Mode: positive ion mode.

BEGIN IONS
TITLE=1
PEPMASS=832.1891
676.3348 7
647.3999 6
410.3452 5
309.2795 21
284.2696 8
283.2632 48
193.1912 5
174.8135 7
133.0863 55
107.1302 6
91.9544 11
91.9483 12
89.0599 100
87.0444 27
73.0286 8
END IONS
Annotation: By mass alone: 89.0599 C4H9O2+, 87.0444 C4H7O2+, 73.0286 C3H5O2+. Possible markers: 89.0599 (polyethylene glycol unit). tR 183 s. CE 27.5.

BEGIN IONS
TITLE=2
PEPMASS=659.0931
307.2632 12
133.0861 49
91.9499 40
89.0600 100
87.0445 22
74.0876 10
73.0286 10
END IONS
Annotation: By mass alone: 89.0600 C4H9O2+, 87.0445 C4H7O2+, 73.0286 C3H5O2+. Possible markers: 89.0600 (polyethylene glycol unit). tR 184 s. CE 27.5.

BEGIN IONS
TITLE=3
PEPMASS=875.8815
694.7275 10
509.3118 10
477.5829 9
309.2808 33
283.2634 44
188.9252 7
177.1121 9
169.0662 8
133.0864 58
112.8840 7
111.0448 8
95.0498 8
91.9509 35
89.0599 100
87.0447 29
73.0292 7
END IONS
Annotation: By mass alone: 89.0599 C4H9O2+, 87.0447 C4H7O2+, 73.0292 C3H5O2+. Possible markers: 89.0599 (polyethylene glycol unit). tR 184 s. CE 27.5.

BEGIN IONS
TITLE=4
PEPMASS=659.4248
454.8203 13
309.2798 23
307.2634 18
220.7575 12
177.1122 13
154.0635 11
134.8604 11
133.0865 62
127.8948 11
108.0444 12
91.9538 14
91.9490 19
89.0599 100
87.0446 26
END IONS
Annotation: By mass alone: 89.0599 C4H9O2+, 87.0446 C4H7O2+. Possible markers: 89.0599 (polyethylene glycol unit). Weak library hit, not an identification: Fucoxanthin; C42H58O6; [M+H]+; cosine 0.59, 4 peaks. tR 186 s. CE 27.5.

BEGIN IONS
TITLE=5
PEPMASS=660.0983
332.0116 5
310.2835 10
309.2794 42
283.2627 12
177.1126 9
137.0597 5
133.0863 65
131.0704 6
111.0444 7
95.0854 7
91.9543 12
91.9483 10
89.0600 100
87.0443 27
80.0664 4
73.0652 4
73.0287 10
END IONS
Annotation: By mass alone: 95.0854 C7H11+, 89.0600 C4H9O2+, 87.0443 C4H7O2+, 73.0287 C3H5O2+. Possible markers: 89.0600 (polyethylene glycol unit). tR 192 s. CE 27.5.

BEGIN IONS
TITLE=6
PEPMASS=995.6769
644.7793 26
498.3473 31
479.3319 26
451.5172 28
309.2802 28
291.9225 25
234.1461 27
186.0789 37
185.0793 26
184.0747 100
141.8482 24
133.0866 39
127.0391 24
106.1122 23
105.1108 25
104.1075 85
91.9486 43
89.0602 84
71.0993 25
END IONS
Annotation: By mass alone: 104.1075 C5H14NO+, 89.0602 C4H9O2+. Possible markers: 104.1075 (choline), 89.0602 (polyethylene glycol unit). tR 194 s. CE 27.5.

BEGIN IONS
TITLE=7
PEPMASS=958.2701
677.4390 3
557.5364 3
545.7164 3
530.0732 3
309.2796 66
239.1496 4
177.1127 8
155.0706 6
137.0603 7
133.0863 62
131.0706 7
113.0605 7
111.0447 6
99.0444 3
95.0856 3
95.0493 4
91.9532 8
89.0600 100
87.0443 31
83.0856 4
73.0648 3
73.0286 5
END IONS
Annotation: By mass alone: 89.0600 C4H9O2+, 87.0443 C4H7O2+. Possible markers: 89.0600 (polyethylene glycol unit). The spectrum may be mixed. tR 198 s. CE 27.5.

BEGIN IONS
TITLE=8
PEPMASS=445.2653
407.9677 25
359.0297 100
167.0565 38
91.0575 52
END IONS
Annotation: Tentative composition C20H37N4O7+. The call may need more than this one scan. Much of the strong signal is not assigned to this ion. tR 224 s. CE 27.5.

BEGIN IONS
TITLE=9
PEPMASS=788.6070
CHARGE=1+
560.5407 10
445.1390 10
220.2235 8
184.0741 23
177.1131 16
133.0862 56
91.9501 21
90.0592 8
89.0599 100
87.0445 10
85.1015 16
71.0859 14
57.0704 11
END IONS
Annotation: [M+NH4]+ of C40H82O13; a weak lead is CCCCCCCCCCCCCCCCOCCOCCOCCOCCOCCOCCOCCOCCOCCOCCOCCOCCO or something close to it. Class: Organooxygen compounds. Estimated probability 0.53. tR 270 s. CE 27.5.
Possible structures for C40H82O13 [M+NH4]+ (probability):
53% CCCCCCCCCCCCCCCCOCCOCCOCCOCCOCCOCCOCCOCCOCCOCCOCCOCCO
3% CCCCCCCCCCCCC(CC)COCCOCCOCCOCCOCCOCCOCCOCCOCCOCCOCCOCCO
44% none of these
Fragment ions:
m/z 57.0704 C4H9+
m/z 71.0859 C5H11+
m/z 85.1015 C6H13+
m/z 87.0445 C4H7O2+
m/z 89.0599 C4H9O2+
m/z 133.0862 C6H13O3+
m/z 177.1131 C8H17O4+
m/z 184.0741 C9H12O4+•
m/z 560.5407 C37H70NO2+

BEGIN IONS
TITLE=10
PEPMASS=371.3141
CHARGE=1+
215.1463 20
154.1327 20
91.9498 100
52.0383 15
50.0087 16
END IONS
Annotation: Tentative composition C22H43O4+. This ion alone may not settle the call. Much of the strong signal is not assigned to this ion. tR 298 s. CE 27.5.

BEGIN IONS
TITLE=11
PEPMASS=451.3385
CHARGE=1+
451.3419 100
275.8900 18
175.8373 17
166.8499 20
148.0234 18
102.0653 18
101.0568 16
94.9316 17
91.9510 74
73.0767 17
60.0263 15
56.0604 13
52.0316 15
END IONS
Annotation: By mass alone: 102.0653 C3H8N3O+, 73.0767 C3H9N2+. tR 333 s. CE 27.5.

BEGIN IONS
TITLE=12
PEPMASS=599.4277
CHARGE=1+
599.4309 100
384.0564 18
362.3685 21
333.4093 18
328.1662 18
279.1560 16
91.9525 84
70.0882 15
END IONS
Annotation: Tentative composition C35H60NaO6+. tR 412 s. CE 27.5.

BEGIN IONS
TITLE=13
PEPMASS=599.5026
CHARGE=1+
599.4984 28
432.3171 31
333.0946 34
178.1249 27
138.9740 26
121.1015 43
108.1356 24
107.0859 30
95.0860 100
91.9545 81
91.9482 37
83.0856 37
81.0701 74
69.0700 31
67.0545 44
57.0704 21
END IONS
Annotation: Tentative composition C39H67O4+. tR 431 s. CE 27.5.
Fragment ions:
m/z 57.0704 C4H9+
m/z 67.0545 C5H7+
m/z 69.0700 C5H9+
m/z 81.0701 C6H9+
m/z 83.0856 C6H11+
m/z 95.0860 C7H11+
m/z 107.0859 C8H11+
m/z 121.1015 C9H13+
m/z 599.4984 C39H67O4+ precursor

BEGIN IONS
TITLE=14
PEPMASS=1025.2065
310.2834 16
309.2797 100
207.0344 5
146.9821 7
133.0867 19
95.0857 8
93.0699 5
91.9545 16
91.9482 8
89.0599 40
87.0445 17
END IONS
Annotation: By mass alone: 95.0857 C7H11+, 93.0699 C7H9+, 89.0599 C4H9O2+, 87.0445 C4H7O2+. Possible markers: 89.0599 (polyethylene glycol unit). tR 448 s. CE 27.5.

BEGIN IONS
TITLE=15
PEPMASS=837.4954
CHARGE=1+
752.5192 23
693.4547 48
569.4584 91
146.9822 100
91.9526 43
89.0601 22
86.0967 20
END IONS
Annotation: By mass alone: 89.0601 C4H9O2+, 86.0967 C5H12N+. Possible markers: 89.0601 (polyethylene glycol unit), 86.0967 (leucine or isoleucine immonium). tR 451 s. CE 27.5.

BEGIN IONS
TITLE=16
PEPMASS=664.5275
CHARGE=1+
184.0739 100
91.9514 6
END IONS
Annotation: Ion C36H75NO7P+, likely [M+H]+ of C36H74NO7P; structure open. Class: Glycerophospholipids. Estimated probability 0.81. tR 488 s. CE 27.5.
Fragment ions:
m/z 184.0739 C5H15NO4P+

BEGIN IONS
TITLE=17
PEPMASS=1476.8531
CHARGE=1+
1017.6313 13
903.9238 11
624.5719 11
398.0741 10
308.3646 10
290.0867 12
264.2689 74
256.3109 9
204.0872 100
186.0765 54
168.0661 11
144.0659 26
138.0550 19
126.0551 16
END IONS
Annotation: Ion C73H126N3O27+, likely [M+H]+ of C73H125N3O27; structure open. Class: Sphingolipids. Estimated probability 0.83. tR 495 s. CE 27.5.
Fragment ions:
m/z 126.0551 C6H8NO2+
m/z 138.0550 C7H8NO2+
m/z 144.0659 C6H10NO3+
m/z 168.0661 C8H10NO3+
m/z 186.0765 C8H12NO4+
m/z 204.0872 C8H14NO5+
m/z 264.2689 C18H34N+
m/z 290.0867 C11H16NO8+

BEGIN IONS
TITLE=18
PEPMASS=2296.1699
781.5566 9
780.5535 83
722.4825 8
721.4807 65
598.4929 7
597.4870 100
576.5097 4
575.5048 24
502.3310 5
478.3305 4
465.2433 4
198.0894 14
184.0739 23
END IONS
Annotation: Reads as multiply charged ion. This ion alone may not settle the call. Estimated probability 0.90. The spectrum may be mixed. tR 545 s. CE 27.5.

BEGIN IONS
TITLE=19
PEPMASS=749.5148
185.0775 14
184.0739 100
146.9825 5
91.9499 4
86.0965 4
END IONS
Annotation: A weak lead: SM 37:7;O3, C42H73N2O7P, [M+H]+. Estimated probability 0.59. The spectrum may be mixed. tR 693 s. CE 27.5.
Fragment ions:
m/z 184.0739 C5H15NO4P+

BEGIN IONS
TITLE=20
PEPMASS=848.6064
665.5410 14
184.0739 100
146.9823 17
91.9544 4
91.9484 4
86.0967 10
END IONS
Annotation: Tentative composition C47H86NNaO8P+. The selected precursor is its M+2 isotope peak. Estimated probability 0.63. tR 718 s. CE 27.5.

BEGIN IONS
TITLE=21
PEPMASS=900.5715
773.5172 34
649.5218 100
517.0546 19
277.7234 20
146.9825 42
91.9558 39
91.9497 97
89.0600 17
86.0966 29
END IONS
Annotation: By mass alone: 89.0600 C4H9O2+, 86.0966 C5H12N+. Possible markers: 89.0600 (polyethylene glycol unit), 86.0966 (leucine or isoleucine immonium). tR 727 s. CE 27.5.

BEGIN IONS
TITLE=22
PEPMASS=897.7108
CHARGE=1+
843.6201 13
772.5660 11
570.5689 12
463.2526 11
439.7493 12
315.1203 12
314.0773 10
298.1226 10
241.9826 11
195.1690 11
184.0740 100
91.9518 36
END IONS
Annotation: Tentative composition C52H99NO8P+. The selected precursor is its M+1 isotope peak. tR 1058 s. CE 27.5.

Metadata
Mass spectrometer: Thermo Q Exactive Orbitrap
Run type: pooled QC
Run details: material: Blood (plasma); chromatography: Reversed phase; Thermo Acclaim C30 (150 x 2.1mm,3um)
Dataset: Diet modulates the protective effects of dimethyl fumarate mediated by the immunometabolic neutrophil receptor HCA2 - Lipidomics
